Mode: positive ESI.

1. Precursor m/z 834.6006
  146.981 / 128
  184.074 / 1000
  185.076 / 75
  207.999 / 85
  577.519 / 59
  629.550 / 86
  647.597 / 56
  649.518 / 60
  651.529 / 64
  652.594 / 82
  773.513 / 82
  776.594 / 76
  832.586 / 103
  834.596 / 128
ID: C48H85NO8P+; most likely C48H84NO8P as [M+H]+. No structure assigned. Class: Glycerophospholipids. Retention time: 575 s.
Peak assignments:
207.999: C5H7NO6P+
577.519: C37H69O4+
629.550: C41H73O4+
647.597: C42H79O4+ loss of C6H6NO4P
776.594: C46H83NO6P+ loss of C2H2O2
834.596: C48H85NO8P+ precursor

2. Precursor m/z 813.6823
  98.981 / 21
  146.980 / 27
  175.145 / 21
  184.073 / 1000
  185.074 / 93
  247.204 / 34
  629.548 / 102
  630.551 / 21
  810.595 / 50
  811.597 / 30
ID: C47H94N2O6P+; most likely C47H93N2O6P as [M+H]+. No structure assigned. Class: Sphingolipids. Retention time: 400 s.

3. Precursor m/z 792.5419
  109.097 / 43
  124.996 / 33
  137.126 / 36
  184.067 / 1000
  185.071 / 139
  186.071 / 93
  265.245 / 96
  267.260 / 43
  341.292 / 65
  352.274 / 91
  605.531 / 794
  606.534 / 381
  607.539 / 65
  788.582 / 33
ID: Ion formula probably C43H80NNaO8P+. Another ion of the same compound would help confirm this. Retention time: 677 s.

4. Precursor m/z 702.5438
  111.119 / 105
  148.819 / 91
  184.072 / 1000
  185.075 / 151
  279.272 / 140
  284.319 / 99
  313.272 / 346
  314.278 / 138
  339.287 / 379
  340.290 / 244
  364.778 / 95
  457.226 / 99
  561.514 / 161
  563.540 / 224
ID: Ion formula probably C39H77NO7P+. Class: Glycerophospholipids. Retention time: 476 s.
Peak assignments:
313.272: C19H37O3+
339.287: C21H39O3+
563.540: C37H71O3+ loss of C2H6NO4P

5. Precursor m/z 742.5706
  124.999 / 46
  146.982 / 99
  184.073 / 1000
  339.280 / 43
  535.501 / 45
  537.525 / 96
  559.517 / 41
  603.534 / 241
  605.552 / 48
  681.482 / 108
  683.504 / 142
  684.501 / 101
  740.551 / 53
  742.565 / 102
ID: C42H81NO7P+; most likely C42H80NO7P as [M+H]+. No structure assigned. Class: Glycerophospholipids. Retention time: 626 s.
Peak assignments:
124.999: C2H6O4P+
537.525: C35H69O3+
559.517: C34H72O3P+ loss of C8H9NO4
603.534: C39H71O4+ loss of C3H10NO3P
605.552: C39H73O4+ loss of C3H8NO3P
683.504: C39H72O7P+ loss of C3H9N
742.565: C42H81NO7P+ precursor

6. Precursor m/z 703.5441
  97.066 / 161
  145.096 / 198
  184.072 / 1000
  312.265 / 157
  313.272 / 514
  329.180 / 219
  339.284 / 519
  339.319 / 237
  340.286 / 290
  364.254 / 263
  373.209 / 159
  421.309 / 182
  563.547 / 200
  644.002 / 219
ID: Tentatively the lipid PE O-34:2 (C39H76NO7P, [M+H]+). The selected precursor is its M+1 isotope peak. Retention time: 457 s.

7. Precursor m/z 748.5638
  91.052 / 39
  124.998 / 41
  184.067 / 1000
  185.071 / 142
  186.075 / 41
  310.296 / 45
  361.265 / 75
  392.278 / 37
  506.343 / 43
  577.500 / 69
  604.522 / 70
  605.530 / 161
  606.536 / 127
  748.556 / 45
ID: Ion formula probably C44H79NO6P+. Much of the strong signal is not assigned to this ion. Retention time: 522 s.

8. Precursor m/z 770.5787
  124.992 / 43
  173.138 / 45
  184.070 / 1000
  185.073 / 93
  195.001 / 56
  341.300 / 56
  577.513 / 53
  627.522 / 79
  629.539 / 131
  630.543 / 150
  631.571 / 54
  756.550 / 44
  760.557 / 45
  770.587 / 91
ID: Tentatively the lipid SM 37:5;O3 (C42H77N2O7P, [M+NH4]+). Retention time: 505 s.

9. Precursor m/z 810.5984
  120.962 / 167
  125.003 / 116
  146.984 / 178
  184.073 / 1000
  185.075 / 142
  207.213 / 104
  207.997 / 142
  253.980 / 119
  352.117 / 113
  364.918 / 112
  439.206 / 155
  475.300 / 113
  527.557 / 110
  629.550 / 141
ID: Probably PC 38:4, C46H84NO8P, as [M+H]+. Retention time: 317 s.
Peak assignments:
146.984: C4H4O4P+
527.557: C38H71+
629.550: C41H73O4+ loss of C5H12NO4P

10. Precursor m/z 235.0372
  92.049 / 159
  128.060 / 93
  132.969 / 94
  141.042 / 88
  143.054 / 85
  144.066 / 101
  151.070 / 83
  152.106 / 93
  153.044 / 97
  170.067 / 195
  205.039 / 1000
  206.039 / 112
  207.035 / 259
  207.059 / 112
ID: Tentative formulas, best first: C7H11N2O5S+, score 0.19. Retention time: 150 s.

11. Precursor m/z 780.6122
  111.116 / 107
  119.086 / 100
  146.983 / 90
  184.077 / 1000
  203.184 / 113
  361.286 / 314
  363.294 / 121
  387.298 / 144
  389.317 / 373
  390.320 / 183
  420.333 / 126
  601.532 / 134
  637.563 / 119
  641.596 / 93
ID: Small ions: 119.086 C9H11+, 111.116 C8H15+. Retention time: 752 s.

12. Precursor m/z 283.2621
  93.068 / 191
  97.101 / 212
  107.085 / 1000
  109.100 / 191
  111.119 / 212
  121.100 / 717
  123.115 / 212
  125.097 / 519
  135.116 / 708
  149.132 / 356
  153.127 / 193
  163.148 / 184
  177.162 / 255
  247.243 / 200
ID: Ion formula C18H35O2+; adduct and structure open. Retention time: 424 s.

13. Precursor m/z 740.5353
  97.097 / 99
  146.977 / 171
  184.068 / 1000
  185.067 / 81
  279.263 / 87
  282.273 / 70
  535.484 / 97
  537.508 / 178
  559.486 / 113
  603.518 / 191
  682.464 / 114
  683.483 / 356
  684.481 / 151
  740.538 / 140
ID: Unassigned. Retention time: 631 s.

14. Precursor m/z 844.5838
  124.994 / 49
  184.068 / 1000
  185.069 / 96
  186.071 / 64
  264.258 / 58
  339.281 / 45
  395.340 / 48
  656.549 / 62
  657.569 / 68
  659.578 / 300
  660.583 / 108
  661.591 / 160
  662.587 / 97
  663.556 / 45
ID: Ion formula probably C49H83NO8P+. Much of the strong signal is not assigned to this ion. Retention time: 674 s.

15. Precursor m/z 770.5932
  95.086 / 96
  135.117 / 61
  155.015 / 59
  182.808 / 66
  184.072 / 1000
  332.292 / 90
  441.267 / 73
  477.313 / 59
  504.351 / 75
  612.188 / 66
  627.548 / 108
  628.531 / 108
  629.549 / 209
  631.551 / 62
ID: Small ions: 135.117 C10H15+, 95.086 C7H11+. Retention time: 448 s.

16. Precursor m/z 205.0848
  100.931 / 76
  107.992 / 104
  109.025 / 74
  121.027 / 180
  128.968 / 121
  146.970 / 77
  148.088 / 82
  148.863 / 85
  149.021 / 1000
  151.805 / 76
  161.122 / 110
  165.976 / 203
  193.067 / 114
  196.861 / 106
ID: Ion formula probably C12H13O3+. Much of the strong signal is not assigned to this ion. Retention time: 410 s.

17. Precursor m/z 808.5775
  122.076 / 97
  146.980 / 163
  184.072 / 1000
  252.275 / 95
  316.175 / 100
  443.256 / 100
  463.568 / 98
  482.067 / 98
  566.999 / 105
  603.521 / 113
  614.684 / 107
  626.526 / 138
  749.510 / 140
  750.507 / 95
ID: Unknown. Retention time: 330 s.

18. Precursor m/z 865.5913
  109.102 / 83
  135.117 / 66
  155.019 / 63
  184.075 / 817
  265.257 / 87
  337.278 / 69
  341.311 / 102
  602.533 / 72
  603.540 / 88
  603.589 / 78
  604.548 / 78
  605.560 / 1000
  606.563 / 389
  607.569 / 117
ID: Small ions: 135.117 C10H15+, 109.102 C8H13+. Retention time: 659 s.

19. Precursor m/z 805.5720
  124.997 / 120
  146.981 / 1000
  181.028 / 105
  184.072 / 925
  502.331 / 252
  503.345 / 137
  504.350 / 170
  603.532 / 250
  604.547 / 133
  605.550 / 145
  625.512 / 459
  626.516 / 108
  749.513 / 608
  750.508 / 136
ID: Neutral losses: C4H8 to 749.513, C6H12O6 to 625.512. Retention time: 461 s.

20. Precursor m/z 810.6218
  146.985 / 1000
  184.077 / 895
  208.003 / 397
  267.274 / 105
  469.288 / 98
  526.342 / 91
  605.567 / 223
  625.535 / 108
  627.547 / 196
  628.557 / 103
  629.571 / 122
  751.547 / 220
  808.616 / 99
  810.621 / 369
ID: Neutral losses: C3H9N to 751.547. Retention time: 758 s.

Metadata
Species: Homo sapiens
Instrument: maXis
Material: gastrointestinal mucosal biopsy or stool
Method: organic extract, maXis
Title: Human dataset
Repository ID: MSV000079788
